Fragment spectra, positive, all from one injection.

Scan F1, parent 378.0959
strong (>30%): 142.0293 241.0466 [C12H10NaO4+ (loss of C4H11NO2S)] 259.0573 [C12H12NaO5+ (loss of C4H9NOS)] 378.0981 [precursor]
medium (5-30%): 167.0697 [C9H11O3+] 177.0877 [C9H14NaO2+] 192.0473 215.0307 [C10H8NaO4+ (loss of C6H13NO2S)] 216.0464 234.0583 [C12H12NO2S+ (loss of C4H9NaO4)] 249.0742 [C13H13O5+ (loss of C3H8NNaOS)] 313.0375 335.1451
weak (<5%): 71.0968 81.0698 [C6H9+] 95.0490 [C6H7O+] 161.0956 [C11H13O+] 198.9990 207.0986 [C10H16NaO3+ (loss of C6H5NO3S)] 295.0265 [C13H11O6S+ (loss of C3H10NNa)] 307.1525 343.2273
Annotation: Ion formula probably C16H21NNaO6S+. Eluted at 170 s.

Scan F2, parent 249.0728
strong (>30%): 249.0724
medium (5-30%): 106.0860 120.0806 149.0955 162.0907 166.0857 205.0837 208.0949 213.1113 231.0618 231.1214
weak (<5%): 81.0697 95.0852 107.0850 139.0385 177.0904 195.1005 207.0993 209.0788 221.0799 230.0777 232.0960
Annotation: Precursor loses H2O to 231.0618, CO2 to 205.0837. Low-mass fragments fit 149.0955 C10H13O+, 139.0385 C7H7O3+, 107.0850 C8H11+, 106.0860 C4H12NO2+, 95.0852 C7H11+, 81.0697 C6H9+. Eluted at 171 s.

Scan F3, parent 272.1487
strong (>30%): 167.0699 [C9H11O3+ (loss of C4H11NO2)] 227.0908 [C11H15O5+ (loss of C2H7N)]
medium (5-30%): 102.0912 123.1165 [C9H15+ (loss of C4H7NO5)] 168.0732 209.0804 [C11H13O4+ (loss of C2H9NO)] 226.1068 [C11H16NO4+ (loss of C2H6O)] 228.0946 244.1174 [C11H18NO5+ (loss of C2H4)]
weak (<5%): 72.0807 81.0697 [C6H9+ (loss of C7H13NO5)] 87.0440 114.0912 116.1068 128.0702 144.1015 163.0723 165.0879 168.1018 213.0746
Annotation: Ion formula probably C13H22NO5+. Eluted at 171 s.

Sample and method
Species: Alternaria
MS platform: Q Exactive
Method: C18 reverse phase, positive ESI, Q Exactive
Time: 3 weeks
Extract: ethyl acetate
Material: fungal culture extract
Title: Chemical and Genetic Fungal Diversity
Accession: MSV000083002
